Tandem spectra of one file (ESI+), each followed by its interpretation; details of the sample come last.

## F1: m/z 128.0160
{84.954, 41}, {86.962, 48}, {94.023, 48}, {98.999, 38}, {105.000, 33}, {110.005, 396} <C5H4NS+>, {114.009, 38}, {117.946, 31}, {123.010, 122}, {124.972, 34}, {128.016, 999} <precursor>
Result: [M+H]+ of C5H5NOS; best candidate, uncertain: Pyrithione, On1ccccc1=S. Class: Pyridines and derivatives. A better scan would help confirm this. Observed at 11 s.
Chance of each structure for C5H5NOS [M+H]+: Pyrithione, On1ccccc1=S (62%); other (38%)

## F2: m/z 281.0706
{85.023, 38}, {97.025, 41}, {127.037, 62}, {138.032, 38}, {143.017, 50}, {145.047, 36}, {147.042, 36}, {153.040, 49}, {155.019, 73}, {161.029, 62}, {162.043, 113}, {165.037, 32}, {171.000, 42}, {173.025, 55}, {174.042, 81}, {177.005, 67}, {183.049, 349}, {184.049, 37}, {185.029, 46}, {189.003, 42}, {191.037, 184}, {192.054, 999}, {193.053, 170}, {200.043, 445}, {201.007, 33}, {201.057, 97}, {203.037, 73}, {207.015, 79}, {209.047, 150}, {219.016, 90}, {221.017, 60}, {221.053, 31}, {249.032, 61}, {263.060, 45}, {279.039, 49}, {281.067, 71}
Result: Likely calcium adduct ion: CaC12H17O5+. Observed at 14 s.

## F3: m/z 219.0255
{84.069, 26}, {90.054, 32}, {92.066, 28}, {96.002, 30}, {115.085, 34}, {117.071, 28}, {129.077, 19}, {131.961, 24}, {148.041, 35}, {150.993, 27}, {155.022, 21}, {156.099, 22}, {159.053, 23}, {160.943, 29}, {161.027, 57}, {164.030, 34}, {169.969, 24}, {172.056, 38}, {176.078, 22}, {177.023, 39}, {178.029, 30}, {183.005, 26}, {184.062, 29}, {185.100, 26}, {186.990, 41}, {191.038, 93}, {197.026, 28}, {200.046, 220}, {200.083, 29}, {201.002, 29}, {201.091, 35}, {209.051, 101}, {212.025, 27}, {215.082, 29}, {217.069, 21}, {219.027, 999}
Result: Losses from the precursor: 2 H2O to 183.005. Small ions: 90.054 C3H8NO2+. No formula scored well. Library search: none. Observed at 15 s.

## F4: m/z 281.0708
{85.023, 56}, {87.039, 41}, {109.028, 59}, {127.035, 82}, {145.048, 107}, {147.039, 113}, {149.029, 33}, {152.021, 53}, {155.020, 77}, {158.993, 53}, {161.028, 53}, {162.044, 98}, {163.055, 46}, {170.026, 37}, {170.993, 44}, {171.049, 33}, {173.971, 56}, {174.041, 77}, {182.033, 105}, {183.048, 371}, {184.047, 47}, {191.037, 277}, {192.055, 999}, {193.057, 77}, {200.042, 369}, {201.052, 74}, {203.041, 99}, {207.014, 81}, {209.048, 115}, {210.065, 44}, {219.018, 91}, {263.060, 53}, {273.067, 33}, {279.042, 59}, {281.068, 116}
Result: Likely calcium adduct ion: CaC12H17O5+. Observed at 15 s.

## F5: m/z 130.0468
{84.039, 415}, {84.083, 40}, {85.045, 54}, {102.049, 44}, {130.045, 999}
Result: The ion is C3H9NNaO3+. A better scan would help confirm this. Observed at 17 s.

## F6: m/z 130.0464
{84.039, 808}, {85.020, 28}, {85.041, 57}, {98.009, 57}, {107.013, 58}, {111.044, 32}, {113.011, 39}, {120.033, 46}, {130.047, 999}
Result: The ion is C3H9NNaO3+. A better scan would help confirm this. Observed at 18 s.

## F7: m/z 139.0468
{93.039, 22}, {101.034, 16} <C3H5N2O2+>, {110.056, 12}, {121.036, 342} <C4H6N2NaO+>, {122.035, 15}, {134.970, 16}, {137.029, 12}, {139.048, 999} <precursor>
Result: Ion formula probably C4H8N2NaO2+. Observed at 18 s.

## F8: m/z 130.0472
{83.044, 31}, {84.040, 690} <C2H7NNaO+>, {85.041, 40}, {87.038, 27}, {93.024, 33}, {97.004, 27}, {98.094, 25}, {110.974, 31}, {111.036, 35}, {112.070, 38}, {113.022, 21}, {117.025, 26}, {119.009, 31}, {128.026, 40}, {130.046, 999} <precursor>
Result: The ion is C3H9NNaO3+. A better scan would help confirm this. Observed at 19 s.

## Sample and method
Sample origin: Homo sapiens
Mass spectrometer: maXis
Study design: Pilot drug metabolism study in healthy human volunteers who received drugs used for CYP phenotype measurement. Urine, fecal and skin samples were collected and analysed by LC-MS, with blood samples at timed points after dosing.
Sample metadata: clinical group: healthy; material: skin
Data set: DrugMetabolism
